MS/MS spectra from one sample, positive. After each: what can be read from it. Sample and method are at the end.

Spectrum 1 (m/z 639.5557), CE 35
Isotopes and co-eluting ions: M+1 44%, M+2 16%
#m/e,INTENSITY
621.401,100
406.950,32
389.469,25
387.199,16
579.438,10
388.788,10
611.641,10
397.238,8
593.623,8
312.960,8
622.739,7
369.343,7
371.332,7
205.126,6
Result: Tentative composition C39H75O6+. This scan alone may not settle the call. Much of the strong signal is not assigned to this ion. Retention 92.7 min.

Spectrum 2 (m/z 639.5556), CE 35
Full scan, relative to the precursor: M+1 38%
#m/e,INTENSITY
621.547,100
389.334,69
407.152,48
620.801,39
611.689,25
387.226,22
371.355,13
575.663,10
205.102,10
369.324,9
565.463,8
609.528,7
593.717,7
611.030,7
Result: Tentative composition C39H75O6+. Much of the strong signal is not assigned to this ion. Retention 92.5 min.

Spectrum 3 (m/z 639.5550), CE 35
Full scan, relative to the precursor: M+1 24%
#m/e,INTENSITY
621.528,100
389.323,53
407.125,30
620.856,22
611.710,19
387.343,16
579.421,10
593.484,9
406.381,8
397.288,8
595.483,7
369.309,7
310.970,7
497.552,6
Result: Tentative composition C39H75O6+. This scan alone may not settle the call. Much of the strong signal is not assigned to this ion. Retention 92.6 min.

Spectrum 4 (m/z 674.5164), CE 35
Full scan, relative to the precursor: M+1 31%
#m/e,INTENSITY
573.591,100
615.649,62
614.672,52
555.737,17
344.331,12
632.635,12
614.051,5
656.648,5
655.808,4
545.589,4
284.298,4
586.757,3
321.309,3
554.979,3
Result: Likely inorganic or metal-containing ion. Retention 92.5 min.

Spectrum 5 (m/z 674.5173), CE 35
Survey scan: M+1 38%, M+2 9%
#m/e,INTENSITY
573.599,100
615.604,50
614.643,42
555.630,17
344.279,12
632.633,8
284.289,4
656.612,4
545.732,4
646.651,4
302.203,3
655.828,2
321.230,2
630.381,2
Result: Likely inorganic or metal-containing ion. Retention 92.6 min.

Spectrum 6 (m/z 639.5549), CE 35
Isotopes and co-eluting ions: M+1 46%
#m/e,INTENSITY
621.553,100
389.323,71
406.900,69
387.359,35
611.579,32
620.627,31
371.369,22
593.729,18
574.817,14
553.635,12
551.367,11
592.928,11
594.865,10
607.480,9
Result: Tentative composition C39H75O6+. This scan alone may not settle the call. Much of the strong signal is not assigned to this ion. Retention 92.4 min.

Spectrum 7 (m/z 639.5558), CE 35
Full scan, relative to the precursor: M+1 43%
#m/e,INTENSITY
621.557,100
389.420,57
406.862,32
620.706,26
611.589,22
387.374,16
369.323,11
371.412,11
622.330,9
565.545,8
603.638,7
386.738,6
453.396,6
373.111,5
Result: Tentative composition C39H75O6+. This scan alone may not settle the call. Much of the strong signal is not assigned to this ion. Retention 92.4 min.

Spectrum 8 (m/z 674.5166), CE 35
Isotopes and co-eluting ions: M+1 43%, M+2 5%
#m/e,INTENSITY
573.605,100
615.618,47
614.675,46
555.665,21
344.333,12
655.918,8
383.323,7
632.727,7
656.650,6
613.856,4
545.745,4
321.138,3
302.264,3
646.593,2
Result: Likely inorganic or metal-containing ion. Retention 92.7 min.

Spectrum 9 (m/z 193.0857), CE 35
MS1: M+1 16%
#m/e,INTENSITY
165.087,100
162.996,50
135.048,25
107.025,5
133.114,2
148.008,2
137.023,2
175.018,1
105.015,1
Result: Tentative composition C11H13O3+. This scan alone may not settle the call. Retention 93.3 min.

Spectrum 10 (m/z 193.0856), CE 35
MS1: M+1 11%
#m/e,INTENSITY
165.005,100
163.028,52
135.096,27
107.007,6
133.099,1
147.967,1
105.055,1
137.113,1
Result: Tentative composition C11H13O3+. This scan alone may not settle the call. Much of the strong signal is not assigned to this ion. Retention 93.3 min.

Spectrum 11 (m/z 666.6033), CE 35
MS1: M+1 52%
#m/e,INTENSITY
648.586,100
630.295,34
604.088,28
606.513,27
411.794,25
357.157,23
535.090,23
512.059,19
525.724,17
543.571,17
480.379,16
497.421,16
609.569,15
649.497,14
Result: Tentative composition C41H80NO5+. Much of the strong signal is not assigned to this ion. Retention 92.5 min.

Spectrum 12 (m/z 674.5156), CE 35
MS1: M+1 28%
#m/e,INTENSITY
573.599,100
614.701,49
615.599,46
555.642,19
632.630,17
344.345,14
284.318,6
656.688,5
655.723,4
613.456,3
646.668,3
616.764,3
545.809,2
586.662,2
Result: Likely inorganic or metal-containing ion. Retention 92.5 min.

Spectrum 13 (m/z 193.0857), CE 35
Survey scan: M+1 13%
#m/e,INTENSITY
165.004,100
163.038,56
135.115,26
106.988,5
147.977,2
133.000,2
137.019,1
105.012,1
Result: Tentative composition C11H13O3+. This scan alone may not settle the call. Much of the strong signal is not assigned to this ion. Retention 93.4 min.

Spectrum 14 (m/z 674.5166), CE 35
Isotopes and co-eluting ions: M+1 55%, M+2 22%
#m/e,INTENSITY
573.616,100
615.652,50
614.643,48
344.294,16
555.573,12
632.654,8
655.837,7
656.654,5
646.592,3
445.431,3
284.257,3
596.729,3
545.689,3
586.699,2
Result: Likely inorganic or metal-containing ion. Retention 92.7 min.

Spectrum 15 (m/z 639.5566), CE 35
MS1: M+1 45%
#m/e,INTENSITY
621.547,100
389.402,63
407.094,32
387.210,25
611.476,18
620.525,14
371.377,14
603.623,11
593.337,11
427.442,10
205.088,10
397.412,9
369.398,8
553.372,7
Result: Tentative composition C39H75O6+. Retention 92.5 min.

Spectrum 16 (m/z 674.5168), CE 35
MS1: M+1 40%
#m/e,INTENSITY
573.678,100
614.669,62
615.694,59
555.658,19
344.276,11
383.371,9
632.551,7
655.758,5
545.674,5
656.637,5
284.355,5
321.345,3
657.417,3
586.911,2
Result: Likely inorganic or metal-containing ion. Retention 92.6 min.

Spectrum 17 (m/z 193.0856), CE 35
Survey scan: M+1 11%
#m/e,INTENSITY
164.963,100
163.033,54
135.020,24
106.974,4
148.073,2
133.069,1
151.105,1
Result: Tentative composition C11H13O3+. This scan alone may not settle the call. Much of the strong signal is not assigned to this ion. Retention 93.4 min.

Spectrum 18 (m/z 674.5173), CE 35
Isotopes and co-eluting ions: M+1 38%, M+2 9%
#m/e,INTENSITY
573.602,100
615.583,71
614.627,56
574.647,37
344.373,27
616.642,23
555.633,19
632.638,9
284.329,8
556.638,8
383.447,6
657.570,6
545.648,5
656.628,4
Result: Likely inorganic or metal-containing ion. Retention 92.6 min.

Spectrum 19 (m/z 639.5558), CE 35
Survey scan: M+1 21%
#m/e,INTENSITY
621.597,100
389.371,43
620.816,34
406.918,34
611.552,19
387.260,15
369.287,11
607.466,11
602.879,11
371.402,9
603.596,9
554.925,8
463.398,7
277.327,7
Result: Tentative composition C39H75O6+. This scan alone may not settle the call. Much of the strong signal is not assigned to this ion. Retention 92.6 min.

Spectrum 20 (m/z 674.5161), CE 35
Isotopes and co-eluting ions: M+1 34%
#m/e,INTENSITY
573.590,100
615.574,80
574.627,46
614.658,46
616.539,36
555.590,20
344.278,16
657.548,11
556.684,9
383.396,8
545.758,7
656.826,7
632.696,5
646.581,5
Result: Likely inorganic or metal-containing ion. Retention 92.7 min.

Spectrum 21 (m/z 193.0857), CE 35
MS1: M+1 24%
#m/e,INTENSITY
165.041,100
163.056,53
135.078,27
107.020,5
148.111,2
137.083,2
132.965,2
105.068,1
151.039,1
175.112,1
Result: Tentative composition C11H13O3+. This scan alone may not settle the call. Much of the strong signal is not assigned to this ion. Retention 93.3 min.

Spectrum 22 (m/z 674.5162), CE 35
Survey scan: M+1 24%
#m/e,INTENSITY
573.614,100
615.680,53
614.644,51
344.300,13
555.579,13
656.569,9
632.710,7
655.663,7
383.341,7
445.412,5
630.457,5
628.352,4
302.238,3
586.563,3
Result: Likely inorganic or metal-containing ion. Retention 92.4 min.

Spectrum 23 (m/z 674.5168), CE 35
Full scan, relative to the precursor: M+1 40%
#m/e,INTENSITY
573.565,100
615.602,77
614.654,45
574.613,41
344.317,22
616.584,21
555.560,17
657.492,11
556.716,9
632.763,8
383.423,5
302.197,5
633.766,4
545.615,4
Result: Likely inorganic or metal-containing ion. Retention 92.6 min.

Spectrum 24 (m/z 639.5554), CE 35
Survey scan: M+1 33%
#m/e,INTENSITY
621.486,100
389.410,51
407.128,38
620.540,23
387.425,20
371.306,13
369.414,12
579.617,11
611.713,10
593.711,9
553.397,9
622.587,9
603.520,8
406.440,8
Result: Tentative composition C39H75O6+. This scan alone may not settle the call. Much of the strong signal is not assigned to this ion. Retention 92.6 min.

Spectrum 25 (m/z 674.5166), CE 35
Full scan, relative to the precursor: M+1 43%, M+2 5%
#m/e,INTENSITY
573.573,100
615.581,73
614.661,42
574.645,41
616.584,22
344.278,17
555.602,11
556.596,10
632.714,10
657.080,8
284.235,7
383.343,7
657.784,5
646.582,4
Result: Likely inorganic or metal-containing ion. Retention 92.7 min.

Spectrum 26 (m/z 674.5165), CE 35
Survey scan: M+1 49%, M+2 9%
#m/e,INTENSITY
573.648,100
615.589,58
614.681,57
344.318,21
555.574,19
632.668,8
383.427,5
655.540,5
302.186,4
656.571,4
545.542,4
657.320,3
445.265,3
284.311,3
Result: Likely inorganic or metal-containing ion. Retention 92.5 min.

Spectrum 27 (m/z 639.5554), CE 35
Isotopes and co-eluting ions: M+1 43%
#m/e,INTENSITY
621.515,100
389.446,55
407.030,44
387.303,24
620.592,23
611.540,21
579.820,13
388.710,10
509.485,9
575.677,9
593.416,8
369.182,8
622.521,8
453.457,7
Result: Tentative composition C39H75O6+. This scan alone may not settle the call. Much of the strong signal is not assigned to this ion. Retention 92.4 min.

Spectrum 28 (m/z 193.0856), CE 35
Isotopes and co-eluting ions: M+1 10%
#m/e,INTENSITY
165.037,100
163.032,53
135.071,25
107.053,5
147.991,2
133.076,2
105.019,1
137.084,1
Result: Tentative composition C11H13O3+. This scan alone may not settle the call. Much of the strong signal is not assigned to this ion. Retention 93.4 min.

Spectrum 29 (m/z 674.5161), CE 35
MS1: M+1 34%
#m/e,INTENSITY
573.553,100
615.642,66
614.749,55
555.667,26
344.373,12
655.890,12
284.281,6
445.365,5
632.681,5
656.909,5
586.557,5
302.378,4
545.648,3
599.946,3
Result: Likely inorganic or metal-containing ion. Retention 92.7 min.

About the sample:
Listed for the study as a whole: Petroselinum crispum, blank sample
Acquired on: LTQ-FT (Thermo Fisher Scientific)
This injection: cultivar: Paramount; organism: Petroselinum crispum; treatment: cultivation shelf grown, 15N labeled
Data set: LC-MS analysis of parsley
